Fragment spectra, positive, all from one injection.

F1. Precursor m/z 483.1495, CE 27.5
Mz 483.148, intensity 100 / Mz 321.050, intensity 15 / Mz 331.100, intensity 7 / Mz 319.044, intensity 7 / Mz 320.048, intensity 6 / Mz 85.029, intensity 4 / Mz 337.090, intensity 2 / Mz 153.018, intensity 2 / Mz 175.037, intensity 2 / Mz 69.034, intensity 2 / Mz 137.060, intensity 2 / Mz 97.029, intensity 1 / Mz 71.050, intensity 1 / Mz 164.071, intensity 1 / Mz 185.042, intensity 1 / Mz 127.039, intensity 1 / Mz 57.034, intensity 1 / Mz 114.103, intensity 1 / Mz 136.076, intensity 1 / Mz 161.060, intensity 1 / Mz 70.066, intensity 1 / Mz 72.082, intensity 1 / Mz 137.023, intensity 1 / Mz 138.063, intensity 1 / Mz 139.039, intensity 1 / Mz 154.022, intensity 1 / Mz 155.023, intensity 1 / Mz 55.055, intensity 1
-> By mass alone: 127.039 C6H7O3+, 97.029 C5H5O2+, 85.029 C4H5O2+.

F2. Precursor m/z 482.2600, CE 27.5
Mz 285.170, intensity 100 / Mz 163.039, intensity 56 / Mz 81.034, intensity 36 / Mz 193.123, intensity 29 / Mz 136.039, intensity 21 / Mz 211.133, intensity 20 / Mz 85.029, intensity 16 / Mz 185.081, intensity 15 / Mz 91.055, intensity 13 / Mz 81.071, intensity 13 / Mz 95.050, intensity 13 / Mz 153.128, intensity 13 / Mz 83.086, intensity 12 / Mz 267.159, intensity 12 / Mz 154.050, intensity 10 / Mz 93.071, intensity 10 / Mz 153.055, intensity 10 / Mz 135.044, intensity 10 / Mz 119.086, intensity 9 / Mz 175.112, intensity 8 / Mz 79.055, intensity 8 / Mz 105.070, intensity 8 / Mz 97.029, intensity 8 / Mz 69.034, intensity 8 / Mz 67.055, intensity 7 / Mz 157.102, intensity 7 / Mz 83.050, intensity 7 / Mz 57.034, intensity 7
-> Ion formula probably C21H40NO11+.
Peak assignments: 285.170 C15H25O5+ loss of C6H15NO6; 211.133 C12H19O3+; 193.123 C12H17O2+; 185.081 C9H13O4+; 175.112 C12H15O+; 163.039 C9H7O3+; 157.102 C12H13+; 154.050 C7H8NO3+; 153.128 C10H17O+; 153.055 C8H9O3+; 135.044 C8H7O2+; 119.086 C9H11+; 105.070 C8H9+; 97.029 C5H5O2+; 95.050 C6H7O+; 93.071 C7H9+; 91.055 C7H7+; 85.029 C4H5O2+; 83.086 C6H11+; 83.050 C5H7O+; 81.071 C6H9+; 81.034 C5H5O+; 79.055 C6H7+; 69.034 C4H5O+; 67.055 C5H7+; 57.034 C3H5O+

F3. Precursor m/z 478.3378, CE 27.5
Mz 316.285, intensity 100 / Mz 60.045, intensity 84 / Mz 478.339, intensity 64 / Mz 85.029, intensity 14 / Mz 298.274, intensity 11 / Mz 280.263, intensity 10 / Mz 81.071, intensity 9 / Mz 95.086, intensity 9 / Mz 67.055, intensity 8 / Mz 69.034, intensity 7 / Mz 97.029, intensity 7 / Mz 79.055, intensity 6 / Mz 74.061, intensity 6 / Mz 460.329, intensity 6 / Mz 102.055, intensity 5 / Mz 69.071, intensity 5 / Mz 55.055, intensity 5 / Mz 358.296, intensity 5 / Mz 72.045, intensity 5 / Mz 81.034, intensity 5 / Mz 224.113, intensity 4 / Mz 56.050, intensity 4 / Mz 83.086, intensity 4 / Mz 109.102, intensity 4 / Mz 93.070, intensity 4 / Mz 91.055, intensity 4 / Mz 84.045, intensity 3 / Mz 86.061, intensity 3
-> Likely formula C24H47NO8 ([M+H]+, ion C24H48NO8+).
Peak assignments: 478.339 C24H48NO8+ (precursor); 460.329 C24H46NO7+ loss of H2O; 358.296 C20H40NO4+ loss of C4H8O4; 316.285 C18H38NO3+ loss of C6H10O5; 298.274 C18H36NO2+ loss of C6H12O6; 280.263 C18H34NO+ loss of C6H14O7; 224.113 C8H18NO6+; 109.102 C8H13+; 102.055 C4H8NO2+; 97.029 C5H5O2+; 95.086 C7H11+; 93.070 C7H9+; 85.029 C4H5O2+; 83.086 C6H11+; 81.071 C6H9+; 81.034 C5H5O+; 79.055 C6H7+; 74.061 C3H8NO+; 72.045 C3H6NO+; 69.071 C5H9+; 69.034 C4H5O+; 67.055 C5H7+; 60.045 C2H6NO+; 56.050 C3H6N+; 55.055 C4H7+

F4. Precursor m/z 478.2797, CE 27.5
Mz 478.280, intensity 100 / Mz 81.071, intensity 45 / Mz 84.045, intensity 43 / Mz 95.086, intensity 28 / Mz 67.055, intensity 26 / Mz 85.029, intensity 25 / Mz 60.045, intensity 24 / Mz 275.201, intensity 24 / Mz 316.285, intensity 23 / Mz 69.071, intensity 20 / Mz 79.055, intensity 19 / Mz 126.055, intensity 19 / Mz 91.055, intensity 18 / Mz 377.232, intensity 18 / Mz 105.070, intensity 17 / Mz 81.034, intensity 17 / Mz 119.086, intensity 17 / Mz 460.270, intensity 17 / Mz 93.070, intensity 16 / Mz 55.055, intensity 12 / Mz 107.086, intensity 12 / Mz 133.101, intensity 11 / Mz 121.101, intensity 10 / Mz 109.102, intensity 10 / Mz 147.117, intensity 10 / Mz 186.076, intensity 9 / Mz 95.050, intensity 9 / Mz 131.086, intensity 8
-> Ion formula probably C26H40NO7+.
Peak assignments: 478.280 C26H40NO7+ (precursor); 460.270 C26H38NO6+ loss of H2O; 377.232 C22H33O5+ loss of C4H7NO2; 275.201 C18H27O2+; 186.076 C8H12NO4+; 147.117 C11H15+; 133.101 C10H13+; 131.086 C10H11+; 126.055 C6H8NO2+; 121.101 C9H13+; 119.086 C9H11+; 109.102 C8H13+; 107.086 C8H11+; 105.070 C8H9+; 95.086 C7H11+; 95.050 C6H7O+; 93.070 C7H9+; 91.055 C7H7+; 85.029 C4H5O2+; 84.045 C4H6NO+; 81.071 C6H9+; 81.034 C5H5O+; 79.055 C6H7+; 69.071 C5H9+; 67.055 C5H7+; 60.045 C2H6NO+; 55.055 C4H7+

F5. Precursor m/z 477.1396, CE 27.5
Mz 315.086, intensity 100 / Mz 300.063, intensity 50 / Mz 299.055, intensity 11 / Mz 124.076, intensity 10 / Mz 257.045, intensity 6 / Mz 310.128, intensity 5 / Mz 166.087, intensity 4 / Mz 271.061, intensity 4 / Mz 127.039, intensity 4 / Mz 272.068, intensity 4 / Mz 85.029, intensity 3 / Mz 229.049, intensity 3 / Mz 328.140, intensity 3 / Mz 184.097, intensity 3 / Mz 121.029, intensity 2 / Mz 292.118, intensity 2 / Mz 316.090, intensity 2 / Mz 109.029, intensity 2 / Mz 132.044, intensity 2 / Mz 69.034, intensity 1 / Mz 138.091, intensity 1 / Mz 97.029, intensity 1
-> [M+H]+ of C23H24O11; probably cirsimarin, COc1cc2oc(-c3ccc(OC4OC(CO)C(O)C(O)C4O)cc3)cc(=O)c2c(O)c1OC or a near isomer. Likely class: Flavonoids.
Peak assignments: 315.086 C17H15O6+ loss of C6H10O5; 300.063 C16H12O6+•; 299.055 C16H11O6+ loss of C7H14O5; 271.061 C15H11O5+; 257.045 C14H9O5+

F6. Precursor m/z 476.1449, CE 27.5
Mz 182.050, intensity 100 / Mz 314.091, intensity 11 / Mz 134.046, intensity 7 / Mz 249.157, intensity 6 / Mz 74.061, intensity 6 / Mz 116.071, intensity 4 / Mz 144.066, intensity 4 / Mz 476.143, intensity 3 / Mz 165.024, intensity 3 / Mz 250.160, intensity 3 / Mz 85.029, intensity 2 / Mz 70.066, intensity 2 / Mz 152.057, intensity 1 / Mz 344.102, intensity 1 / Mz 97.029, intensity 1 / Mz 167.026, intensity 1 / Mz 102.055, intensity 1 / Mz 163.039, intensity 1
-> Precursor loses C6H10O5 to 314.091. By mass alone: 134.046 C5H4N5+, 74.061 C3H8NO+.

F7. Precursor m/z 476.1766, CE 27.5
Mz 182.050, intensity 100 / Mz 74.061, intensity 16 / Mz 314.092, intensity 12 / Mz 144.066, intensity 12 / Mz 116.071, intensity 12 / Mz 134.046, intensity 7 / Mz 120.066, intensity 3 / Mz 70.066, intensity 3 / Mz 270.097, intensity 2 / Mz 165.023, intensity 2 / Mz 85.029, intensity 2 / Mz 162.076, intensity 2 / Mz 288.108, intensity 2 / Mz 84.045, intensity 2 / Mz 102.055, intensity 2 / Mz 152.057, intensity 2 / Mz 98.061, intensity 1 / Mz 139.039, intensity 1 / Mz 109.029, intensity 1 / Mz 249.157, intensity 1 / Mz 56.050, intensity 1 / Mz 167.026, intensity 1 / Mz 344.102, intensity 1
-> By mass alone: 144.066 C6H10NO3+, 134.046 C5H4N5+, 116.071 C5H10NO2+, 74.061 C3H8NO+.

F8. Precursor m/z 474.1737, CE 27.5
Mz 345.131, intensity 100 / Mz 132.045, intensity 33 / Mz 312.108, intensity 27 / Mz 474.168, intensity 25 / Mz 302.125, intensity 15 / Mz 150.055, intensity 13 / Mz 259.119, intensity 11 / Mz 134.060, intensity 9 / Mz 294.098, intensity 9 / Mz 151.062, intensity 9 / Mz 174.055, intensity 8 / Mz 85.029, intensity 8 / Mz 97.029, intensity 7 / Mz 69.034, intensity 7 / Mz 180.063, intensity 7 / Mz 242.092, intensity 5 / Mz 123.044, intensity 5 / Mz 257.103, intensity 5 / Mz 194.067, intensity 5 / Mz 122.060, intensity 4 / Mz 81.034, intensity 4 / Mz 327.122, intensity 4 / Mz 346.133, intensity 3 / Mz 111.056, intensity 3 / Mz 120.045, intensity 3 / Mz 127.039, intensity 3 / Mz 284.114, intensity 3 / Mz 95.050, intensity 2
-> Tentatively Folinic acid, Nc1nc(=O)c2c([nH]1)NCC(CNc1ccc(C(=O)NC(CCC(=O)O)C(=O)O)cc1)N2C=O (C20H23N7O7, [M+H]+).
Ranked candidates for C20H23N7O7 [M+H]+: Folinic acid, Nc1nc(=O)c2c([nH]1)NCC(CNc1ccc(C(=O)NC(CCC(=O)O)C(=O)O)cc1)N2C=O, p=67%; something else, p=33%
Peak assignments: 345.131 C15H17N6O4+ loss of C5H7NO3; 312.108 C14H18NO7+ loss of C6H6N6; 259.119 C13H15N4O2+; 242.092 C13H12N3O2+; 174.055 C10H8NO2+; 151.062 C6H7N4O+; 150.055 C8H8NO2+; 134.060 C8H8NO+; 132.045 C8H6NO+; 123.044 C7H7O2+; 97.029 C5H5O2+; 85.029 C4H5O2+; 69.034 C4H5O+

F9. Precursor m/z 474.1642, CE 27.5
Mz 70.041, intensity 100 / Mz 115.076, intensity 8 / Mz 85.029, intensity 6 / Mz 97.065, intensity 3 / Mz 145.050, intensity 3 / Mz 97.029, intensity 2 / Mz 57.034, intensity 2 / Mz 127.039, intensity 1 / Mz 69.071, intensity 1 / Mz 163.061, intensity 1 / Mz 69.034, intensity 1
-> Ion formula probably C20H29ClN3O8+.
Ranked candidates for C20H28ClN3O8 [M+H]+: CC(C)(CO)C(OC1OC(CO)C(O)C(O)C1O)C(Oc1ccc(Cl)cc1)n1cncn1 (in silico), p=14%; CC(C)(COC1OC(CO)C(O)C(O)C1O)C(O)C(Oc1ccc(Cl)cc1)n1cncn1, p=7%; something else, p=79%
Peak assignments: 115.076 C6H11O2+; 85.029 C4H5O2+

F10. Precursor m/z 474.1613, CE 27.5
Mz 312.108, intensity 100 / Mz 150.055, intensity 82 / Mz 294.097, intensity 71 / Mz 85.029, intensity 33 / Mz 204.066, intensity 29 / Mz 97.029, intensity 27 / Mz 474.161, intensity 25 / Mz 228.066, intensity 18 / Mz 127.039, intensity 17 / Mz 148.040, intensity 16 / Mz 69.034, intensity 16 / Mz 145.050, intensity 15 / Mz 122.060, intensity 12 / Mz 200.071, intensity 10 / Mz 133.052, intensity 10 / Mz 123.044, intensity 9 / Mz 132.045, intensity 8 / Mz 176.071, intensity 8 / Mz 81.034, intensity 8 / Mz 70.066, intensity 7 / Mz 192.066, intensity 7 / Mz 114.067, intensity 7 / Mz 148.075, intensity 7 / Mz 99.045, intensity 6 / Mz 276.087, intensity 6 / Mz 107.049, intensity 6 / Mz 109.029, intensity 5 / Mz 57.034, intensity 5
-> Likely formula C20H27NO12 ([M+H]+, ion C20H28NO12+). Likely class: Organooxygen compounds.
Peak assignments: 474.161 C20H28NO12+ (precursor); 312.108 C14H18NO7+ loss of C6H10O5; 294.097 C14H16NO6+ loss of C6H12O6; 276.087 C14H14NO5+ loss of C6H14O7; 228.066 C13H10NO3+; 204.066 C11H10NO3+; 200.071 C12H10NO2+; 192.066 C10H10NO3+; 176.071 C10H10NO2+; 150.055 C8H8NO2+; 148.075 C9H10NO+; 148.040 C8H6NO2+; 145.050 C6H9O4+; 132.045 C8H6NO+; 127.039 C6H7O3+; 123.044 C7H7O2+; 122.060 C7H8NO+; 109.029 C6H5O2+; 107.049 C7H7O+; 99.045 C5H7O2+; 97.029 C5H5O2+; 85.029 C4H5O2+; 81.034 C5H5O+; 70.066 C4H8N+; 69.034 C4H5O+; 57.034 C3H5O+

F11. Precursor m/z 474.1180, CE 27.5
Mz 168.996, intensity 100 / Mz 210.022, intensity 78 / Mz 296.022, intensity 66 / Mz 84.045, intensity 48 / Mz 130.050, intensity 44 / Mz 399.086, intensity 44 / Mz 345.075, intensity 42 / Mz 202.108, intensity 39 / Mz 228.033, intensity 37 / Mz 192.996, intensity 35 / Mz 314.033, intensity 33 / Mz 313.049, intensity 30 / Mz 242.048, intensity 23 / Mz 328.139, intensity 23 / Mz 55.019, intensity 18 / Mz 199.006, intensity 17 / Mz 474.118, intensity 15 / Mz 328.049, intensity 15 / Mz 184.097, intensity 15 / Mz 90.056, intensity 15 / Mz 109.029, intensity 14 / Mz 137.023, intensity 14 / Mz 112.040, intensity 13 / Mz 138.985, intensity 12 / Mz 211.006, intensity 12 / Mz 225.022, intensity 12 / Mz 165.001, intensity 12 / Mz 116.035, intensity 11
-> Ion formula probably C18H24N3O10S+.
Peak assignments: 474.118 C18H24N3O10S+ (precursor); 399.086 C16H19N2O8S+ loss of C2H5NO2; 345.075 C13H17N2O7S+ loss of C5H7NO3; 328.139 C15H22NO7+ loss of C3H2N2O3S; 328.049 C13H14NO7S+ loss of C5H10N2O3; 314.033 C12H12NO7S+ loss of C6H12N2O3; 313.049 C12H13N2O6S+ loss of C6H11NO4; 296.022 C12H10NO6S+ loss of C6H14N2O4; 242.048 C10H12NO4S+; 228.033 C9H10NO4S+; 225.022 C10H9O4S+; 211.006 C9H7O4S+; 210.022 C9H8NO3S+; 202.108 C9H16NO4+; 199.006 C8H7O4S+; 192.996 C9H5O3S+; 184.097 C9H14NO3+; 168.996 C7H5O3S+; 165.001 C8H5O2S+; 137.023 C7H5O3+; 130.050 C5H8NO3+; 116.035 C4H6NO3+; 112.040 C5H6NO2+; 109.029 C6H5O2+; 90.056 C3H8NO2+; 84.045 C4H6NO+; 55.019 C3H3O+

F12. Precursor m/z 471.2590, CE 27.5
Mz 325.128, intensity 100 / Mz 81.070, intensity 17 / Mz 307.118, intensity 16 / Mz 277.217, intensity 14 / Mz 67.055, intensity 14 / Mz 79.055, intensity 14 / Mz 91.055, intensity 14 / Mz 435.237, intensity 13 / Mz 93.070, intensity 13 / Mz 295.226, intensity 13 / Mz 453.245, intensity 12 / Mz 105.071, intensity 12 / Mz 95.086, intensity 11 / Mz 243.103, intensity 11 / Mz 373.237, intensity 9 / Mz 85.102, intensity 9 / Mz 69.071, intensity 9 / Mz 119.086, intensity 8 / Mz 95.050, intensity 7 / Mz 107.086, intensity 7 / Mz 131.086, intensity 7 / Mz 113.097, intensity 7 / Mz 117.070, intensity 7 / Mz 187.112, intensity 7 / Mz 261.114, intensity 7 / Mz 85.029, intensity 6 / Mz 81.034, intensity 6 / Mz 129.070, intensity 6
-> Ion formula probably C24H39O9+.
Peak assignments: 435.237 C24H35O7+ loss of 2 H2O; 325.128 C16H21O7+ loss of C8H18O2; 277.217 C18H29O2+ loss of C6H10O7; 243.103 C15H15O3+; 187.112 C13H15O+; 131.086 C10H11+; 129.070 C10H9+; 119.086 C9H11+; 117.070 C9H9+; 113.097 C7H13O+; 107.086 C8H11+; 105.071 C8H9+; 95.086 C7H11+; 95.050 C6H7O+; 93.070 C7H9+; 91.055 C7H7+; 85.102 C6H13+; 85.029 C4H5O2+; 81.070 C6H9+; 81.034 C5H5O+; 79.055 C6H7+; 69.071 C5H9+; 67.055 C5H7+

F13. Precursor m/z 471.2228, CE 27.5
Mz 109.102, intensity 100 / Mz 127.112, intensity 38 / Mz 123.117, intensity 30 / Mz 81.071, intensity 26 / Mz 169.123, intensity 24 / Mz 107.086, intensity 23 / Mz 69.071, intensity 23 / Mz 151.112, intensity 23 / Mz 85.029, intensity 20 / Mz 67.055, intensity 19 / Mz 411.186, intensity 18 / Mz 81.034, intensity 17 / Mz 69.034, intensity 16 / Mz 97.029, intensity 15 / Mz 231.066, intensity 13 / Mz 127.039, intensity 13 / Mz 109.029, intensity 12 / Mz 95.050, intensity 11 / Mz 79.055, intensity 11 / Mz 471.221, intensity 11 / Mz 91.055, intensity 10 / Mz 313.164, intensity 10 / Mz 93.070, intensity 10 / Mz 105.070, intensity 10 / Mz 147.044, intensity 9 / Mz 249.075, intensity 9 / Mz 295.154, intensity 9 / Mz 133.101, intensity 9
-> Ion formula probably C23H35O10+.
Peak assignments: 471.221 C23H35O10+ (precursor); 295.154 C16H23O5+ loss of C7H12O5; 249.075 C13H13O5+; 231.066 C13H11O4+; 169.123 C10H17O2+; 151.112 C10H15O+; 147.044 C9H7O2+; 133.101 C10H13+; 127.112 C8H15O+; 127.039 C6H7O3+; 123.117 C9H15+; 109.102 C8H13+; 109.029 C6H5O2+; 107.086 C8H11+; 105.070 C8H9+; 97.029 C5H5O2+; 95.050 C6H7O+; 93.070 C7H9+; 91.055 C7H7+; 85.029 C4H5O2+; 81.071 C6H9+; 81.034 C5H5O+; 79.055 C6H7+; 69.071 C5H9+; 69.034 C4H5O+; 67.055 C5H7+

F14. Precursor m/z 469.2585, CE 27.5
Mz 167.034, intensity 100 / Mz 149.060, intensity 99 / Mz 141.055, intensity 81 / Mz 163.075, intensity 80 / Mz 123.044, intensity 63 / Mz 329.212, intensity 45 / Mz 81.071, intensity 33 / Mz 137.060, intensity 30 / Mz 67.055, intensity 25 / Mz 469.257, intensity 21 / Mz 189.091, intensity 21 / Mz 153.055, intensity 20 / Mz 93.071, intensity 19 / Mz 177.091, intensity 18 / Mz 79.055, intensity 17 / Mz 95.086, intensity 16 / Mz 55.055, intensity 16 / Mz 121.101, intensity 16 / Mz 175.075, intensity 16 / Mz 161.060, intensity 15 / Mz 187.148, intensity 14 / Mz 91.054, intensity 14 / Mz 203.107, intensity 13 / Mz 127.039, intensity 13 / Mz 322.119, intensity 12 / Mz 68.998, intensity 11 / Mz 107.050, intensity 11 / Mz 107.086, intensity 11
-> Ion formula probably C28H37O6+.
Peak assignments: 469.257 C28H37O6+ (precursor); 329.212 C21H29O3+ loss of C7H8O3; 203.107 C13H15O2+; 189.091 C12H13O2+; 187.148 C14H19+; 177.091 C11H13O2+; 175.075 C11H11O2+; 167.034 C8H7O4+; 163.075 C10H11O2+; 161.060 C10H9O2+; 153.055 C8H9O3+; 149.060 C9H9O2+; 141.055 C7H9O3+; 137.060 C8H9O2+; 127.039 C6H7O3+; 123.044 C7H7O2+; 121.101 C9H13+; 107.086 C8H11+; 107.050 C7H7O+; 95.086 C7H11+; 93.071 C7H9+; 91.054 C7H7+; 81.071 C6H9+; 79.055 C6H7+; 68.998 C3HO2+; 67.055 C5H7+; 55.055 C4H7+

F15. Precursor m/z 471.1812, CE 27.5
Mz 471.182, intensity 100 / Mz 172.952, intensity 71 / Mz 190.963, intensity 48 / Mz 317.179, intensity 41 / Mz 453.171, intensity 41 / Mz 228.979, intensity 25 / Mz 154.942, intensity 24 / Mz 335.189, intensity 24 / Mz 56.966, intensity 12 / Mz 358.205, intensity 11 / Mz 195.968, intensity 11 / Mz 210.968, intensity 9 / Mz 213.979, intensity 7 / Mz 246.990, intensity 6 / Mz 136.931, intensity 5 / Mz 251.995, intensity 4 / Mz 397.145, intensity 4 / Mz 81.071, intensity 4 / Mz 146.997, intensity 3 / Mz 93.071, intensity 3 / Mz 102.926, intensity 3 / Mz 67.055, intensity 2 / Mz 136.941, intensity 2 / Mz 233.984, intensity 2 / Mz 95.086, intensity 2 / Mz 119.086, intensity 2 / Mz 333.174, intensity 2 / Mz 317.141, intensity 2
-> Probably not a sample metabolite as such: iron adduct ion, FeC17H39N2O7S+.

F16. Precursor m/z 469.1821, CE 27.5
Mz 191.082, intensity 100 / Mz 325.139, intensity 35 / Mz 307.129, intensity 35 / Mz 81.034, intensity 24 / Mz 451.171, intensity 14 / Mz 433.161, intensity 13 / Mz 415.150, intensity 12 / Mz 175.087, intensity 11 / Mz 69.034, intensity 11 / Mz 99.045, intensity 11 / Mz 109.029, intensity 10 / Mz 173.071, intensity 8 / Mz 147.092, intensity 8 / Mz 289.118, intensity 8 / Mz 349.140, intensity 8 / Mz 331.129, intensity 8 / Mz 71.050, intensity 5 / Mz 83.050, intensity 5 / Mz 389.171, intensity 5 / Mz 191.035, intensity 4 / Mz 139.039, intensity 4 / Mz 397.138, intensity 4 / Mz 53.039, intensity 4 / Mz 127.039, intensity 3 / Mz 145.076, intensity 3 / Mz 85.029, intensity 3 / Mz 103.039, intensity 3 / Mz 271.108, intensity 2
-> Ion formula probably C21H29N2O10+.
Peak assignments: 451.171 C21H27N2O9+ loss of H2O; 433.161 C21H25N2O8+ loss of 2 H2O; 415.150 C21H23N2O7+ loss of 3 H2O; 389.171 C20H25N2O6+ loss of CH4O4; 349.140 C17H21N2O6+ loss of C4H8O4; 331.129 C17H19N2O5+ loss of C4H10O5; 325.139 C15H21N2O6+ loss of C6H8O4; 307.129 C15H19N2O5+ loss of C6H10O5; 289.118 C15H17N2O4+ loss of C6H12O6; 191.082 C10H11N2O2+; 191.035 C10H7O4+; 175.087 C10H11N2O+; 173.071 C10H9N2O+; 147.092 C9H11N2+; 139.039 C7H7O3+; 109.029 C6H5O2+; 99.045 C5H7O2+; 83.050 C5H7O+; 81.034 C5H5O+; 71.050 C4H7O+; 69.034 C4H5O+

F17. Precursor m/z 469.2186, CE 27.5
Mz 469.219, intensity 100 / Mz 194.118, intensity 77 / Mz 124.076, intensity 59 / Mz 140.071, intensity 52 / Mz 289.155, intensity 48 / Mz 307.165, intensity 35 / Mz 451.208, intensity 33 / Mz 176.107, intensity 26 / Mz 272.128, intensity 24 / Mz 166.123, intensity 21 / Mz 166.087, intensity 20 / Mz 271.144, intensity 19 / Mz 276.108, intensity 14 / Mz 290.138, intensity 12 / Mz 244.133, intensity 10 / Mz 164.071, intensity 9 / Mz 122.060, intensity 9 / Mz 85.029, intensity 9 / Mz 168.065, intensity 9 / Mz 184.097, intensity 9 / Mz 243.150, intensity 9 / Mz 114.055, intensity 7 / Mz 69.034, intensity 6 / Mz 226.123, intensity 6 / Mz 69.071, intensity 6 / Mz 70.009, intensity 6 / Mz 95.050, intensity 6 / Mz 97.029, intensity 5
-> Ion formula probably C22H33N2O9+.
Peak assignments: 469.219 C22H33N2O9+ (precursor); 451.208 C22H31N2O8+ loss of H2O; 307.165 C16H23N2O4+ loss of C6H10O5; 289.155 C16H21N2O3+ loss of C6H12O6; 276.108 C11H18NO7+ loss of C11H15NO2; 272.128 C16H18NO3+ loss of C6H15NO6; 271.144 C16H19N2O2+ loss of C6H14O7; 244.133 C15H18NO2+; 243.150 C15H19N2O+; 226.123 C15H16NO+; 194.118 C11H16NO2+; 184.097 C9H14NO3+; 176.107 C11H14NO+; 168.065 C8H10NO3+; 166.123 C10H16NO+; 166.087 C9H12NO2+; 164.071 C9H10NO2+; 140.071 C7H10NO2+; 124.076 C7H10NO+; 122.060 C7H8NO+; 114.055 C5H8NO2+; 97.029 C5H5O2+; 95.050 C6H7O+; 85.029 C4H5O2+; 69.071 C5H9+; 69.034 C4H5O+

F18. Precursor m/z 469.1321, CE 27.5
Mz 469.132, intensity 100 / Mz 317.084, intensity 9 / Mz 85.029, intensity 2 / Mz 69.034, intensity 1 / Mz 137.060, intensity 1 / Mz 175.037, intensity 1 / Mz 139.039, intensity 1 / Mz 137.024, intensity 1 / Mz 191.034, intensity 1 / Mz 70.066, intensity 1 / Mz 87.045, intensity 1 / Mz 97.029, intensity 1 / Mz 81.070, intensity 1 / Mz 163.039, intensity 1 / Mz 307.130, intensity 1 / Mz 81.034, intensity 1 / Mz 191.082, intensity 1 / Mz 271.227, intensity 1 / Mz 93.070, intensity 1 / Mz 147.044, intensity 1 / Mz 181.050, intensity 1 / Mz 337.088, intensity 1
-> By mass alone: 139.039 C7H7O3+, 97.029 C5H5O2+, 93.070 C7H9+, 87.045 C4H7O2+, 85.029 C4H5O2+, 81.070 C6H9+, 81.034 C5H5O+, 70.066 C4H8N+.

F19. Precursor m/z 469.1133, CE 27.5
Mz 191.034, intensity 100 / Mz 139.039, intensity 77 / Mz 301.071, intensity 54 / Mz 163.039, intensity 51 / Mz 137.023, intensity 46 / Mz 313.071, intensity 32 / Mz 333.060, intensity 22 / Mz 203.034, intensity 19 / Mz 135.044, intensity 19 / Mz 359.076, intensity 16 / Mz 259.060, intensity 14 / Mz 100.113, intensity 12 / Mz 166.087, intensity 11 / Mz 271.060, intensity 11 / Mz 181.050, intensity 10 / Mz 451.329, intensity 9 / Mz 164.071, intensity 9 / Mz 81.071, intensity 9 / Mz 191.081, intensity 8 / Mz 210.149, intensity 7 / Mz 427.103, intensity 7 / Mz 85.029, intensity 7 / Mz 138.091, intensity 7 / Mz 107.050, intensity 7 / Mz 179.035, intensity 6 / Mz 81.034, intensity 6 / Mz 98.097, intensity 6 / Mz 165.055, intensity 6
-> Ion formula probably C24H21O10+.
Ranked candidates for C24H20O10 [M+H]+: Apocynin A, O=C1CC(c2ccc(O)c(O)c2)c2c(cc(O)c3c2OC(c2cc(O)c(O)c(O)c2)C(O)C3)O1, p=30%; O=C1CC(c2ccc(O)c(O)c2)c2c(O)cc3c(c2O1)CC(O)C(c1cc(O)c(O)c(O)c1)O3, p=14%; Epigallocatechin 3-O-caffeate, O=C(C=Cc1ccc(O)c(O)c1)OC1Cc2c(O)cc(O)cc2OC1c1cc(O)c(O)c(O)c1, p=9%; something else, p=47%
Peak assignments: 427.103 C22H19O9+ loss of C2H2O; 359.076 C18H15O8+ loss of C6H6O2; 333.060 C16H13O8+ loss of C8H8O2; 313.071 C17H13O6+ loss of C7H8O4; 301.071 C16H13O6+ loss of C8H8O4; 271.060 C15H11O5+ loss of C9H10O5; 259.060 C14H11O5+; 203.034 C11H7O4+; 191.034 C10H7O4+; 181.050 C9H9O4+; 179.035 C9H7O4+; 165.055 C9H9O3+; 163.039 C9H7O3+; 139.039 C7H7O3+; 137.023 C7H5O3+; 135.044 C8H7O2+; 107.050 C7H7O+; 85.029 C4H5O2+; 81.071 C6H9+; 81.034 C5H5O+

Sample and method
Species named by the depositors: Macadamia ternifolia
Instrument: Q Exactive
Dataset: Reference metabolome of Macadamia ternifolia, several tissues, redundant spectra removed
